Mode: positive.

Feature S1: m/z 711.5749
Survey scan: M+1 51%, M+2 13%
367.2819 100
Likely the lipid MG 17:0 (C20H40O4, [2M+Na]+). This ion alone may not settle the call. Estimated probability 0.72. Retention 3.0 min. Energy setting: 30.
Peak formulas, by exact mass: 367.2819 = C20H40NaO4+

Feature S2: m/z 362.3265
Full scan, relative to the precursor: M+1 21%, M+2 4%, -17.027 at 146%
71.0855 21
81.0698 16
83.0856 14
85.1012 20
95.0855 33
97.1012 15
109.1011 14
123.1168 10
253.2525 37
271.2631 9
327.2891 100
Likely the lipid MG 17:0 (C20H40O4, [M+NH4]+). Estimated probability 0.79. Retention 3.0 min. Energy setting: 30.
Peak formulas, by exact mass: 327.2891 = C20H39O3+ loss of H2O + NH3; 271.2631 = C17H35O2+ loss of C3H9NO2; 253.2525 = C17H33O+; 123.1168 = C9H15+; 109.1011 = C8H13+; 97.1012 = C7H13+; 95.0855 = C7H11+; 85.1012 = C6H13+; 83.0856 = C6H11+; 81.0698 = C6H9+; 71.0855 = C5H11+

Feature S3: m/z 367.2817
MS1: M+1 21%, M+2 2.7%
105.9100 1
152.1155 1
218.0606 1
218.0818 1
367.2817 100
The ion is C20H40NaO4+. This ion alone may not settle the call. Retention 3.0 min. Energy setting: 30.

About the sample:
Organism or sample type: Homo sapiens
Acquired on: Thermo Q Exactive HF hybrid Orbitrap
Sample: mass range: lowmz; genotype: HADHA knockout; time: 6 days; method: reversed phase C18, positive mode; treatment: fatty acid supplementation; material: iPSC-derived cardiomyocytes
Dataset: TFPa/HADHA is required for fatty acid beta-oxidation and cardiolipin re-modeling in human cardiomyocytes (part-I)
